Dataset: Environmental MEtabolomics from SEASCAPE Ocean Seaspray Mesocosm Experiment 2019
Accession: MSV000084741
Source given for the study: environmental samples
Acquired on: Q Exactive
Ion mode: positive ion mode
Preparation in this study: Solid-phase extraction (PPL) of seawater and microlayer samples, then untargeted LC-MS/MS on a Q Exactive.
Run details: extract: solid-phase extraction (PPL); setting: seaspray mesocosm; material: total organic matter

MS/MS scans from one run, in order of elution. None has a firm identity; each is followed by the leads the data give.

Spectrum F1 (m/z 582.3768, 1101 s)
(57.0698, 11) "C4H9+", (67.0540, 9) "C5H7+", (69.0697, 40) "C5H9+", (71.0854, 22) "C5H11+", (79.0542, 8) "C6H7+", (81.0698, 33) "C6H9+", (83.0492, 6) "C5H7O+", (83.0854, 9) "C6H11+", (85.1011, 20) "C6H13+", (93.0698, 27) "C7H9+", (95.0854, 54) "C7H11+", (97.0647, 18) "C6H9O+", (97.1010, 36) "C7H13+", (101.0596, 5) "C5H9O2+", (109.1012, 27) "C8H13+", (111.1168, 22) "C8H15+", (121.1012, 65) "C9H13+", (123.1169, 16) "C9H15+", (137.1326, 9) "C10H17+", (139.1118, 89) "C9H15O+", (155.0106, 9) "C3H8O5P+", (157.1228, 15) "C9H17O2+", (180.1389, 19) "C11H18NO+", (184.0741, 4) "C5H15NO4P+", (193.1952, 7) "C14H25+", (198.1491, 5) "C11H20NO2+", (200.1659, 7), (211.2057, 30) "C14H27O+", (213.1484, 27) "C12H21O3+", (231.1585, 14) "C12H23O4+", (254.2477, 22) "C16H32NO+", (285.2425, 25) "C17H33O3+", (352.1543, 5), (441.3581, 100) "C26H49O5+"
Annotation?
Tentatively the lipid PE 23:0;O (C28H56NO9P, [M+H]+). (p = 0.60)

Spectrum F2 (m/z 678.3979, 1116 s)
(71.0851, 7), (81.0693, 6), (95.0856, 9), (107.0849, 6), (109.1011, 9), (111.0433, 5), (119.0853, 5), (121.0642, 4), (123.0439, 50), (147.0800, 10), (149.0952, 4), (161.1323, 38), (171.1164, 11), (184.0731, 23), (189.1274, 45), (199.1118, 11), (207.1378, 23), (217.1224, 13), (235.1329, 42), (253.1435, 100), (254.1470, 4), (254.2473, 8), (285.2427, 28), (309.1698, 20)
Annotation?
Tentative formulas, best first: C33H61NO11P+ 0.53. If C33H61NO11P+: fragment formulas: 309.1698 C17H25O5+, 285.2427 C17H33O3+, 254.2473 C16H32NO+, 253.1435 C14H21O4+, 235.1329 C14H19O3+, 217.1224 C14H17O2+, 207.1378 C13H19O2+, 199.1118 C14H15O+, 189.1274 C13H17O+, 184.0731 C5H15NO4P+, 171.1164 C13H15+, 161.1323 C12H17+, 149.0952 C10H13O+, 147.0800 C10H11O+, 123.0439 C7H7O2+, 121.0642 C8H9O+, 119.0853 C9H11+, 111.0433 C6H7O2+, 109.1011 C8H13+, 107.0849 C8H11+, 95.0856 C7H11+, 81.0693 C6H9+, 71.0851 C5H11+. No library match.

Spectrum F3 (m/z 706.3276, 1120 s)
(69.0333, 100) "C4H5O+", (104.1069, 15), (149.0230, 15) "C8H5O3+", (150.0257, 5), (155.0704, 34) "C8H11O3+", (184.0735, 17) "C9H12O4+•"
What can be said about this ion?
Ion C32H52NO16+, likely [M+NH4]+ of C32H48O16; structure open. This ion alone may not settle the call. (p = 0.78)

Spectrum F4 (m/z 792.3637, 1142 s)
(63.9367, 2), (69.0072, 2), (69.0334, 22) "C4H5O+", (80.9664, 2), (87.0444, 8) "C4H7O2+", (97.1241, 2), (104.1074, 7), (120.9476, 2), (126.9783, 2), (149.8960, 2), (155.0703, 100) "C8H11O3+", (173.0816, 7) "C8H13O4+", (184.0730, 11) "C9H12O4+•", (241.1081, 5), (259.1176, 3), (284.1775, 3), (284.2075, 3), (323.9561, 2), (338.9223, 2), (360.0437, 2), (508.8042, 3), (534.2795, 2), (548.3663, 2), (748.5761, 3)
Which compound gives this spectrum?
Ion C36H58NO18+, likely [M+NH4]+ of C36H54O18; structure open. Class: Carboxylic acids and derivatives. (p = 0.81).
Structure candidates for C36H54O18 [M+NH4]+, most likely first: 0.14 CC1CC(=O)OC(C)CC(=O)OC(C)CC(=O)OC(C)CC(=O)OC(C)CC(=O)OC(C)CC(=O)OC(C)CC(=O)OC(C)CC(=O)OC(C)CC(=O)O1 (in silico); 0.86 something else

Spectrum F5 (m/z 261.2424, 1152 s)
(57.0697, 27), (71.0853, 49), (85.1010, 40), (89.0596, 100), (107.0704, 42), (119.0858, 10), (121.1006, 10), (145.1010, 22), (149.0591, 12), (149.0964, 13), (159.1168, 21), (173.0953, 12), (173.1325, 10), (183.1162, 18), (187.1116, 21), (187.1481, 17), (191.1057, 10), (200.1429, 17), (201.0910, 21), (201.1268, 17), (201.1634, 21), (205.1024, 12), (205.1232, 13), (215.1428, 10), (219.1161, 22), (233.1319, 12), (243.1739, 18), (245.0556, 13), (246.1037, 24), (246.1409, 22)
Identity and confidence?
Ion formula probably C15H33O3+. The call may need more than this one scan.

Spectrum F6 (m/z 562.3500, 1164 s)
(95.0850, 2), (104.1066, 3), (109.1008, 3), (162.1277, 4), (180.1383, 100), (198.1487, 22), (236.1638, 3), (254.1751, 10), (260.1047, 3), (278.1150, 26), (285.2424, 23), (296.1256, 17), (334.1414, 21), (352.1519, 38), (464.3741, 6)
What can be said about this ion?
Tentative formulas, best first: C28H53NO8P+ 0.48. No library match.

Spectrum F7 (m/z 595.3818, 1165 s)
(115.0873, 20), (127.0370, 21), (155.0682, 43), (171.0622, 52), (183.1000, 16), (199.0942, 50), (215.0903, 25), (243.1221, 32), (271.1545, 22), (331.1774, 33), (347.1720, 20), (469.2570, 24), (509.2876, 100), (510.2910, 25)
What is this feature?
Ion formula probably C31H56NaO9+.

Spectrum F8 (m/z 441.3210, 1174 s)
(57.0697, 7) "C4H9+", (69.0699, 5) "C5H9+", (71.0855, 21) "C5H11+", (81.0702, 6) "C6H9+", (85.1012, 15) "C6H13+", (89.0596, 61), (93.0699, 11) "C7H9+", (95.0859, 6) "C7H11+", (107.0708, 6) "C4H11O3+", (107.0856, 8) "C8H11+", (109.1009, 9) "C8H13+", (119.0494, 5) "C8H7O+", (119.0857, 7) "C9H11+", (121.0648, 100) "C8H9O+", (121.1018, 6) "C9H13+", (123.1171, 4) "C9H15+", (133.0860, 27), (133.1018, 6) "C10H13+", (135.0806, 21) "C9H11O+", (135.1174, 5) "C10H15+", (139.0759, 7) "C8H11O2+", (145.1017, 5) "C11H13+", (147.0805, 23) "C10H11O+", (147.1176, 5) "C11H15+", (149.0963, 33) "C10H13O+", (159.1176, 7) "C12H15+", (161.0967, 5) "C11H13O+", (161.1329, 5) "C12H17+", (163.1122, 18) "C11H15O+", (165.0912, 30) "C10H13O2+", (171.1179, 4), (215.1440, 4) "C15H19O+", (245.1561, 4), (247.2056, 15) "C17H27O+", (291.2357, 7), (432.0089, 5)
Annotation?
[M+H]+ of C25H44O6; a weak lead is CCCCCCCCCc1ccc(OCCOCCOCCOCCOCCO)cc1 or something close to it. (p = 0.52).
Structure candidates for C25H44O6 [M+H]+, most likely first: 0.27 CCCCCCCCCc1ccc(OCCOCCOCCOCCOCCO)cc1; 0.14 CCCCCCC(C)(C)c1ccc(OCCOCCOCCOCCOCCO)cc1; 0.59 something else

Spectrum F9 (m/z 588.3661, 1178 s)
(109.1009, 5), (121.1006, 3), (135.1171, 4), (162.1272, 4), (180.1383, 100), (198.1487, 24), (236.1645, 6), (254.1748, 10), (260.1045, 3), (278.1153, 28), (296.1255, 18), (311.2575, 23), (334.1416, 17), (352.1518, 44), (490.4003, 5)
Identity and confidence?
Tentative formulas, best first: C30H55NO8P+ 0.65. If right, neutral C30H54NO8P, [M+H]+. If C30H55NO8P+: main product ions: 352.1518 C14H27NO7P+, 334.1416 C14H25NO6P+, 311.2575 C19H35O3+, 296.1255 C11H23NO6P+, 278.1153 C11H21NO5P+, 254.1748 C14H24NO3+, 236.1645 C14H22NO2+, 198.1487 C11H20NO2+, 180.1383 C11H18NO+, 162.1272 C11H16N+, 109.1009 C8H13+. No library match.

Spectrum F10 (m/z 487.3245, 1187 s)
(429.3190, 16) "C22H46NaO6+ (C2H2O2 lost)", (430.3221, 3), (487.3213, 100) "C24H48NaO8+ precursor"
Identity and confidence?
Likely 3,6,9,12,15,18-Hexaoxatriacontanoic acid, CCCCCCCCCCCCOCCOCCOCCOCCOCCOCC(=O)O or a close isomer (C24H48O8, [M+Na]+). Class: Carboxylic acids and derivatives. (p = 0.75).
Structure candidates for C24H48O8 [M+Na]+, most likely first: 0.75 3,6,9,12,15,18-Hexaoxatriacontanoic acid, CCCCCCCCCCCCOCCOCCOCCOCCOCCOCC(=O)O; 0.25 something else

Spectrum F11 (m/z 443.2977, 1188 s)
(385.2929, 11) "C20H42NaO5+ (C2H2O2 lost)", (386.2959, 2), (443.2954, 100) "C22H44NaO7+ precursor"
Identity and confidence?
Ion formula probably C22H44NaO7+. Class: Carboxylic acids and derivatives. (p = 0.77).
Structure candidates for C22H44O7 [M+Na]+, most likely first: 0.22 3,6,9,12,15-Pentaoxaheptacosanoicacid, CCCCCCCCCCCCOCCOCCOCCOCCOCC(=O)O; 0.78 something else

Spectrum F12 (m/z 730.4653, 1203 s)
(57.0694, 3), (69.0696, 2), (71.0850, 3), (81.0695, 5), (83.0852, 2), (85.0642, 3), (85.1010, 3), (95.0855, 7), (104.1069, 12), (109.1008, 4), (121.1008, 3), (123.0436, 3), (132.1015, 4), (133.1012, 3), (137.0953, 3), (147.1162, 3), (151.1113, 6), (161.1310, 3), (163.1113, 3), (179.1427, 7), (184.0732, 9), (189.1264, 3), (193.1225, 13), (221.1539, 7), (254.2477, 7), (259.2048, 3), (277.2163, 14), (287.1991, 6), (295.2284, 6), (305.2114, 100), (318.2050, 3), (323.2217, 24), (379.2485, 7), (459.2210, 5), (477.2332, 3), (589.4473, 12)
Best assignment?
Neutral losses: C2H8NO4P to 589.4473. Fragments with one fitting formula: 151.1113 C10H15O+, 104.1069 C5H14NO+, 95.0855 C7H11+. Formula: undetermined. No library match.

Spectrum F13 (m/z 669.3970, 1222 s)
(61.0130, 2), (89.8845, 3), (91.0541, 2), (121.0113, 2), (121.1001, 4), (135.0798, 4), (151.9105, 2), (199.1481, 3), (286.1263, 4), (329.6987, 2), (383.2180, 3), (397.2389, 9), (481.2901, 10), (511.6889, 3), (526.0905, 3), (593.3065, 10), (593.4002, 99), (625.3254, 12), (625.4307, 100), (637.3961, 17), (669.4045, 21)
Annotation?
Composition C37H58NaO9+; not identified further. A better scan would help confirm this. Some main peaks are unassigned, so the spectrum may be mixed.

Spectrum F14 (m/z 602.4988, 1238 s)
(86.0966, 3), (104.1069, 100) "C5H14NO+", (132.1020, 28) "C6H14NO2+"
Identity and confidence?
Ion formula probably C34H68NO7+. (p = 0.67)

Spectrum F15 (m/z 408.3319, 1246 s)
(54.9594, 3), (57.0692, 6) "C4H9+", (59.0486, 7) "C3H7O+", (71.0852, 6) "C5H11+", (85.1006, 5) "C6H13+", (89.0594, 9), (117.0545, 100) "C5H9O3+", (163.0962, 6) "C7H15O4+", (183.1938, 3), (222.2744, 3), (248.1498, 3), (251.9293, 2), (263.8815, 3), (287.3483, 4), (310.9056, 3)
Annotation?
[M+NH4]+ of C21H42O6; a weak lead is methyl 2-[2-[2-(2-dodecoxyethoxy)ethoxy]ethoxy]acetate, CCCCCCCCCCCCOCCOCCOCCOCC(=O)OC or something close to it. Class: Carboxylic acids and derivatives. (p = 0.52).
Structure candidates for C21H42O6 [M+NH4]+, most likely first: 0.40 methyl 2-[2-[2-(2-dodecoxyethoxy)ethoxy]ethoxy]acetate, CCCCCCCCCCCCOCCOCCOCCOCC(=O)OC; 0.60 something else
